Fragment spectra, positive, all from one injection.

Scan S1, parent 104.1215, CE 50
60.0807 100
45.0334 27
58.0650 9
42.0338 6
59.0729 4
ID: No confident match or formula. The spectrum may be mixed. RT 3.6 min.

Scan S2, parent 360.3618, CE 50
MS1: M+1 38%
91.0539 100 C7H7+
360.3618 48 C25H46N+ (precursor)
58.0651 42 C3H8N+
74.0965 22 C4H12N+
ID: [M]+ of C25H46N; a weak lead is Cetalkonium, CCCCCCCCCCCCCCCC[N+](C)(C)Cc1ccccc1 or something close to it. Likely class: Benzene and substituted derivatives. (p = 0.63). RT 3.6 min.
Structure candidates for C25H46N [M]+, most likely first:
  63% Cetalkonium, CCCCCCCCCCCCCCCC[N+](C)(C)Cc1ccccc1
  37% something else

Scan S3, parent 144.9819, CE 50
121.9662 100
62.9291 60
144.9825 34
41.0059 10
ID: Likely inorganic or metal-containing ion. A better scan would help confirm this. (p = 0.78). RT 3.6 min.

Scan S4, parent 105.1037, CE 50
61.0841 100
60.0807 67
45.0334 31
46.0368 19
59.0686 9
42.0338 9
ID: By mass alone: 60.0807 C3H10N+, 45.0334 C2H5O+. The spectrum may be mixed. RT 3.6 min.

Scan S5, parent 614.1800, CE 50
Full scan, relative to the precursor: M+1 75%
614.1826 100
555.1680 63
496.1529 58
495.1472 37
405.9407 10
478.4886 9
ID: Formula candidates: C37H28NO8+ (78% of fragment height). RT 3.6 min.

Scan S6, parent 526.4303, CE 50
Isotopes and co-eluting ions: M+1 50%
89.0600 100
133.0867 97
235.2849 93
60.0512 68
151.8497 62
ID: Best ion formula, uncertain: C27H60NO8+. A better scan would help confirm this. Some main peaks are unassigned, so the spectrum may be mixed. RT 3.6 min.

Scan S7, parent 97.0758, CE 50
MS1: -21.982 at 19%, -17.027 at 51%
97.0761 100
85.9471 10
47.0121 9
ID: Ion formula C5H9N2+; adduct and structure open. A better scan would help confirm this. RT 3.6 min.

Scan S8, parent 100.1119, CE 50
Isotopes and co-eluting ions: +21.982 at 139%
100.1121 100 C6H14N+ (precursor)
55.0543 44 C4H7+ loss of C2H7N
57.9589 25
ID: Ion formula C6H14N+; adduct and structure open. A better scan would help confirm this. (p = 0.98). RT 3.6 min.

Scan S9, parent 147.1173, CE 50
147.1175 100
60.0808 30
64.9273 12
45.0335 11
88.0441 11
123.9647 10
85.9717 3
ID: Losses from the precursor: C3H9N to 88.0441. RT 3.6 min.

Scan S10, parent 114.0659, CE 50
114.0664 100 C4H8N3O+ (precursor)
44.0494 85 C2H6N+ loss of C2H2N2O
56.9492 8
ID: C4H8N3O+; most likely C4H7N3O as [M+H]+. No structure assigned. A better scan would help confirm this. (p = 0.79). RT 3.6 min.
Structure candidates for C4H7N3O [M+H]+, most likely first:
  33% Creatinine, CN1CC(=O)NC1=N
  67% something else

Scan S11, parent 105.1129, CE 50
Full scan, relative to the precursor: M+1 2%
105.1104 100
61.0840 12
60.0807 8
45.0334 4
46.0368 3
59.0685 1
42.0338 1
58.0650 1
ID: By mass alone: 60.0807 C3H10N+, 58.0650 C3H8N+. RT 3.6 min.

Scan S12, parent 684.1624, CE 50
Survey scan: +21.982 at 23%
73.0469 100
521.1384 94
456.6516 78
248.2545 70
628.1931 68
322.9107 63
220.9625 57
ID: Likely siloxane background ion. A better scan would help confirm this. (p = 0.93). RT 3.6 min.

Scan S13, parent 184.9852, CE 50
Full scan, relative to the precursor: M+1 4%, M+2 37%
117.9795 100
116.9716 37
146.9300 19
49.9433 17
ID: Likely inorganic or metal-containing ion. (p = 0.65). RT 3.6 min.

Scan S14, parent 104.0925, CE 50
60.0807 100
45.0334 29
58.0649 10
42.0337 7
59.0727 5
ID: By mass alone: 60.0807 C3H10N+, 58.0649 C3H8N+, 45.0334 C2H5O+. The spectrum may be mixed. RT 3.6 min.

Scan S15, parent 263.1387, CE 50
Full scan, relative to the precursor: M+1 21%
60.0807 100 C3H10N+
186.0558 61 C11H8NO2+ loss of C3H11NO
204.0678 56
70.9857 53
ID: Best ion formula, uncertain: C14H19N2O3+. (p = 0.82). RT 3.6 min.
Structure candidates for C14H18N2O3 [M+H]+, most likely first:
  15% CC(C)NC(CO)c1ccc(O)c2[nH]c(=O)ccc12
  85% something else

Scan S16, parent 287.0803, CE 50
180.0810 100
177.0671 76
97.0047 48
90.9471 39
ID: Best ion formula, uncertain: C9H21O6P2+. A better scan would help confirm this. RT 3.6 min.

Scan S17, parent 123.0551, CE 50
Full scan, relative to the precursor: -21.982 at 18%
123.0552 100 C6H7N2O+ (precursor)
80.0494 21 C5H6N+ loss of HNCO
76.0945 6
ID: C6H7N2O+; most likely C6H6N2O as [M+H]+. No structure assigned. A better scan would help confirm this. (p = 0.82). RT 3.6 min.
Structure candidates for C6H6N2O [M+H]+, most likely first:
  39% Nicotinamide, NC(=O)c1cccnc1
  9% Isonicotinamide, NC(=O)c1ccncc1
  4% 4H-pyrrolo[1,2-e][1,2,5]oxadiazine, C1=NOc2cccn2C1
  48% something else

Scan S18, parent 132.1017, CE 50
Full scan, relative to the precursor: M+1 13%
86.0963 100 C5H12N+ loss of CH2O2
44.0495 9 C2H6N+ loss of C4H8O2
132.1021 8 C6H14NO2+ (precursor)
75.1094 6
ID: C6H14NO2+; most likely C6H13NO2 as [M+H]+. No structure assigned. (p = 0.83). RT 3.6 min.
Structure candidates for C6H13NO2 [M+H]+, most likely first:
  30% Isoleucine, CCC(C)C(N)C(=O)O
  4% Leucine, CC(C)CC(N)C(=O)O
  66% something else

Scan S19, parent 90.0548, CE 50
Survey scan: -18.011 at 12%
44.0494 100 C2H6N+ loss of CH2O2
72.0809 27
41.0556 10
ID: C3H8NO2+; most likely C3H7NO2 as [M+H]+. No structure assigned. (p = 0.83). RT 3.6 min.
Structure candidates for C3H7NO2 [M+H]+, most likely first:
  30% Alanine, CC(N)C(=O)O
  3% beta-Alanine, NCCC(=O)O
  3% Sarcosine, CNCC(=O)O
  64% something else

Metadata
Organism or sample type: Homo sapiens (uninfected)
MS platform: Thermo Orbitrap Exploris 240
Sample metadata: time: 8 h; material: red blood cells; treatment: vehicle (DMSO); health: uninfected; chromatography: HILIC; Atlantis Premier BEH Z-HILIC (100 x 2.1mm, 1.7um)
Dataset: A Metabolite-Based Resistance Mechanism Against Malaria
